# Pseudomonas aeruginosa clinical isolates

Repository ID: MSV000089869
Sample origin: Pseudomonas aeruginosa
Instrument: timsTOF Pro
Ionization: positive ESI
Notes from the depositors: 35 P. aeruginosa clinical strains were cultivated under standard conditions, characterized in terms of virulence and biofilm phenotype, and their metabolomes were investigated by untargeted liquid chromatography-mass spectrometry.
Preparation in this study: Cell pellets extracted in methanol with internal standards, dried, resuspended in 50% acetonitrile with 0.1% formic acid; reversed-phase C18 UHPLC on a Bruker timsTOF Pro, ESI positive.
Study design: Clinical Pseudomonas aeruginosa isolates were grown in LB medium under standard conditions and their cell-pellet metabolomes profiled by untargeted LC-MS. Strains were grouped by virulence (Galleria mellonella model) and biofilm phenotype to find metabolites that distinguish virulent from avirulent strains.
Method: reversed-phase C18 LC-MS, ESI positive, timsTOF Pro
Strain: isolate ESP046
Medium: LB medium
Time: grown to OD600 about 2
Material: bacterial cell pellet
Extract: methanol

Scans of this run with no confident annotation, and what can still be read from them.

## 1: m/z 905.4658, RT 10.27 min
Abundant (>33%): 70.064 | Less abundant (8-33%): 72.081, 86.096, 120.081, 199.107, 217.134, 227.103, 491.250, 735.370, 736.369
Fragments with one fitting formula: 120.081 C8H10N+, 86.096 C5H12N+, 72.081 C4H10N+, 70.064 C4H8N+.

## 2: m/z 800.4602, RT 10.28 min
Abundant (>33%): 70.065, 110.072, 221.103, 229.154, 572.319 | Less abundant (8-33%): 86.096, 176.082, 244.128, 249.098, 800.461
Fragments with one fitting formula: 110.072 C5H8N3+, 86.096 C5H12N+, 70.065 C4H8N+.

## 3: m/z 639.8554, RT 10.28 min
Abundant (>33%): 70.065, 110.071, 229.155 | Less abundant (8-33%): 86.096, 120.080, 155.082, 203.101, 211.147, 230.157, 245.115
Fragments with one fitting formula: 155.082 C7H11N2O2+, 110.071 C5H8N3+, 70.065 C4H8N+.

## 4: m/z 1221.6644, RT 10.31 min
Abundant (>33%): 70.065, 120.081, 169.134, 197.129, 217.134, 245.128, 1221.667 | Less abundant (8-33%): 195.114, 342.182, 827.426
Fragments with one fitting formula: 169.134 C9H17N2O+, 120.081 C8H10N+, 70.065 C4H8N+.

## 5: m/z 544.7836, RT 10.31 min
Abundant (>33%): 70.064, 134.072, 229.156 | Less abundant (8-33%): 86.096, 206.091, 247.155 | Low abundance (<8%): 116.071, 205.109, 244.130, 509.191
Fragments with one fitting formula: 134.072 C7H8N3+, 86.096 C5H12N+.

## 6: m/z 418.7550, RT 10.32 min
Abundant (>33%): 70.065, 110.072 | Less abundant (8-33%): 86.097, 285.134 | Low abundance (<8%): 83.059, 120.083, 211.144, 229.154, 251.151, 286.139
Fragments with one fitting formula: 86.097 C5H12N+, 70.065 C4H8N+.

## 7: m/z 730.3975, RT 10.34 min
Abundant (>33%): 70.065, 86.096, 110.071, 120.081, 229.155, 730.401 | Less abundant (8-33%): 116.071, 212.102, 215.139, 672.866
Fragments with one fitting formula: 120.081 C8H10N+, 116.071 C5H10NO2+, 110.071 C5H8N3+, 70.065 C4H8N+.

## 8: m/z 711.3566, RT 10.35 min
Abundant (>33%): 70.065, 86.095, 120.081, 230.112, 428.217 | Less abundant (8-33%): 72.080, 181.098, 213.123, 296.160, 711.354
Fragments with one fitting formula: 120.081 C8H10N+, 70.065 C4H8N+.

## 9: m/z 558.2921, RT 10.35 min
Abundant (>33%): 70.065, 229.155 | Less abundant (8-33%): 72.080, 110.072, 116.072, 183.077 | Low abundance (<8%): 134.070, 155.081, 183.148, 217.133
C28H40N5O7+; most likely C28H39N5O7 as [M+H]+. No structure assigned. (p = 0.89).
Annotated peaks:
70.065 C4H8N+
72.080 C4H10N+
110.072 C5H8N3+
116.072 C5H10NO2+
155.081 C7H11N2O2+
183.077 C8H11N2O3+
183.148 C10H19N2O+
217.133 C13H17N2O+
229.155 C11H21N2O3+

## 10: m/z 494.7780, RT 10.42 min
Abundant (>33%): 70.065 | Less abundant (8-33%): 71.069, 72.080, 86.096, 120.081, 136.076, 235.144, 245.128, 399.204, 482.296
Fragments with one fitting formula: 136.076 C8H10NO+, 120.081 C8H10N+, 70.065 C4H8N+.

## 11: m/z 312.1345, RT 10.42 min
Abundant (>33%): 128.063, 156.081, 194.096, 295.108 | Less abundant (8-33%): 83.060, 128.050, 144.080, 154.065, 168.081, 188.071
C17H18N3O3+; most likely C17H17N3O3 as [M+H]+. No structure assigned. (p = 0.83).
Annotated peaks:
83.060 C4H7N2+
128.050 C9H6N+
128.063 C10H8+•
154.065 C11H8N+
156.081 C11H10N+
168.081 C12H10N+
188.071 C11H10NO2+
194.096 C14H12N+
295.108 C17H15N2O3+

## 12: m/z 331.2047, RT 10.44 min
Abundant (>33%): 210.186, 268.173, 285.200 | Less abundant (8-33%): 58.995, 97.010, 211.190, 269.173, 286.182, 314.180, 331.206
Ion formula C16H31N2O3S+; adduct and structure open. Likely class: Carboxylic acids and derivatives. A better scan would help confirm this. (p = 0.92).
Annotated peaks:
58.995 C2H3S+
97.010 C5H5S+
210.186 C13H24NO+
268.173 C15H26NOS+
285.200 C15H29N2OS+
314.180 C16H28NO3S+
331.206 precursor

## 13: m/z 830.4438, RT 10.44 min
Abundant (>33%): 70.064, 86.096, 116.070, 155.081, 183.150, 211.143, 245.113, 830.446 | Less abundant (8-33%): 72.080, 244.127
Fragments with one fitting formula: 116.070 C5H10NO2+, 72.080 C4H10N+.

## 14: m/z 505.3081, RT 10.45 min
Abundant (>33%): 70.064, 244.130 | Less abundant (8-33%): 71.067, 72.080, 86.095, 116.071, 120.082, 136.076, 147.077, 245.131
Fragments with one fitting formula: 147.077 C5H11N2O3+, 136.076 C8H10NO+, 116.071 C5H10NO2+.

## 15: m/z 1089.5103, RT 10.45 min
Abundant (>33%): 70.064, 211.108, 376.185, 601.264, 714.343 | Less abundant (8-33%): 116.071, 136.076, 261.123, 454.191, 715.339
Fragments with one fitting formula: 136.076 C8H10NO+.

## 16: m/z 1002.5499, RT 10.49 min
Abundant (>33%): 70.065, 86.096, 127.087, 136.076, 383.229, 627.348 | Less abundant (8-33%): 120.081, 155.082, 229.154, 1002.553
Ion formula probably C49H72N13O10+. (p = 0.56).
Annotated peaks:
70.065 C4H8N+
86.096 C5H12N+
120.081 C8H10N+
127.087 C6H11N2O+
136.076 C8H10NO+
155.082 C7H11N2O2+
1002.553 precursor

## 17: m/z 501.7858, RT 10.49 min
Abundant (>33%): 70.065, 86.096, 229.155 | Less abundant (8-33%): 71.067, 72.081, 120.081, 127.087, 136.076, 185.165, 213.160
Fragments with one fitting formula: 136.076 C8H10NO+, 120.081 C8H10N+, 86.096 C5H12N+, 72.081 C4H10N+, 70.065 C4H8N+.

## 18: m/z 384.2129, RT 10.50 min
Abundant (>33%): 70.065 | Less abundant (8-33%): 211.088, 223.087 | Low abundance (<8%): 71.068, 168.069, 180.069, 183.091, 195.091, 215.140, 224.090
C18H30N3O6+; most likely C18H29N3O6 as [M+H]+. No structure assigned. A better scan would help confirm this. (p = 0.76).
Chance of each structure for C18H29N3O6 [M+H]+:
0.17 CCCNC(=O)C1OC1C(=O)NC(C(=O)N1CCCC1C(=O)O)C(C)CC
0.83 other
Annotated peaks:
70.065 C4H8N+
215.140 C10H19N2O3+

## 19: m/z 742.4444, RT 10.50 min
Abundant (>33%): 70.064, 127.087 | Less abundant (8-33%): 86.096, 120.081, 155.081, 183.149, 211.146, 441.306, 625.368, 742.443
Fragments with one fitting formula: 155.081 C7H11N2O2+, 127.087 C6H11N2O+, 120.081 C8H10N+, 86.096 C5H12N+.

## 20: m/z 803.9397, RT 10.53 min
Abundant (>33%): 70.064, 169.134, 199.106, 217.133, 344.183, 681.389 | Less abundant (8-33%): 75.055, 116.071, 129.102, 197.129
Fragments with one fitting formula: 169.134 C9H17N2O+, 116.071 C5H10NO2+, 75.055 C2H7N2O+.

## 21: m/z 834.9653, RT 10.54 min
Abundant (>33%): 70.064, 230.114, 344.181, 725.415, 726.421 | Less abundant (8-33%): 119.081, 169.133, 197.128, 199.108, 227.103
No annotation.

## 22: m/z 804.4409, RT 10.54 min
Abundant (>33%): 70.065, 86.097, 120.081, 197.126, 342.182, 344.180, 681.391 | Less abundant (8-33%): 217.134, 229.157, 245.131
Fragments with one fitting formula: 120.081 C8H10N+, 86.097 C5H12N+, 70.065 C4H8N+.

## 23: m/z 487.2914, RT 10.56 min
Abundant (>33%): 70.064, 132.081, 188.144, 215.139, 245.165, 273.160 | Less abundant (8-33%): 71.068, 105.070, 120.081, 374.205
Fragments with one fitting formula: 132.081 C9H10N+, 120.081 C8H10N+, 105.070 C8H9+, 70.064 C4H8N+.

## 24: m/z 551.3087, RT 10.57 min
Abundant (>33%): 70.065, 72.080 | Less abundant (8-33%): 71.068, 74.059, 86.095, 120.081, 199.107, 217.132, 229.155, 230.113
Fragments with one fitting formula: 120.081 C8H10N+, 70.065 C4H8N+.

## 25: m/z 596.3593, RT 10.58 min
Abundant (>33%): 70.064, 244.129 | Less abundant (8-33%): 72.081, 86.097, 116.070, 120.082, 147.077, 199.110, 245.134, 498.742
Fragments with one fitting formula: 147.077 C5H11N2O3+, 116.070 C5H10NO2+, 86.097 C5H12N+, 72.081 C4H10N+.

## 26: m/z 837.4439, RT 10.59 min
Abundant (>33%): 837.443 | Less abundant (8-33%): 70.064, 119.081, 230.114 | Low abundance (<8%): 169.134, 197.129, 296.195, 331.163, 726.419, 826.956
Fragments with one fitting formula: 169.134 C9H17N2O+, 119.081 C4H11N2O2+.

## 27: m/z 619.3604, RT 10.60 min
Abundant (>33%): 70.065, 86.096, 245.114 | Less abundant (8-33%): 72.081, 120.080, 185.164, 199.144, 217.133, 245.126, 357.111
Fragments with one fitting formula: 120.080 C8H10N+, 86.096 C5H12N+, 72.081 C4H10N+, 70.065 C4H8N+.

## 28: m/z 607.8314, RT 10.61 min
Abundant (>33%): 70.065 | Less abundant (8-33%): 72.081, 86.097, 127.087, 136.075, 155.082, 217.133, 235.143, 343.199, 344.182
Fragments with one fitting formula: 127.087 C6H11N2O+, 86.097 C5H12N+, 72.081 C4H10N+, 70.065 C4H8N+.

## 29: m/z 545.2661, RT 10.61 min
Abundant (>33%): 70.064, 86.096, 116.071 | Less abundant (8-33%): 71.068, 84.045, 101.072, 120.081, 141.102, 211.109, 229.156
Fragments with one fitting formula: 120.081 C8H10N+, 116.071 C5H10NO2+, 84.045 C4H6NO+.

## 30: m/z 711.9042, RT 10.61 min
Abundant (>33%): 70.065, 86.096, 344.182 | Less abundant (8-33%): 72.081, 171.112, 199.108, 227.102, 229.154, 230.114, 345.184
Fragments with one fitting formula: 86.096 C5H12N+, 72.081 C4H10N+, 70.065 C4H8N+.

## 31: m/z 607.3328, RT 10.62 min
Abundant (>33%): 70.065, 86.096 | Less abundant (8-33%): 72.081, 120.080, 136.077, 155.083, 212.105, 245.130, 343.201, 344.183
Fragments with one fitting formula: 120.080 C8H10N+, 86.096 C5H12N+, 72.081 C4H10N+, 70.065 C4H8N+.

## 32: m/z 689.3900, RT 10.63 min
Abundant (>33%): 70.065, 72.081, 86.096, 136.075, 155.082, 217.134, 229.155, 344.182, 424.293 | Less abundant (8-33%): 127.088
Fragments with one fitting formula: 155.082 C7H11N2O2+, 72.081 C4H10N+, 70.065 C4H8N+.

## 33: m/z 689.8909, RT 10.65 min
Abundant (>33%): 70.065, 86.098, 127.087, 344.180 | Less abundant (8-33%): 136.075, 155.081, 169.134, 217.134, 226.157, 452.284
Fragments with one fitting formula: 169.134 C9H17N2O+, 127.087 C6H11N2O+, 70.065 C4H8N+.

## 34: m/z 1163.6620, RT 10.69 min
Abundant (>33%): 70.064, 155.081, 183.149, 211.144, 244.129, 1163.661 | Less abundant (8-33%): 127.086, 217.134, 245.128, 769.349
Unassigned.
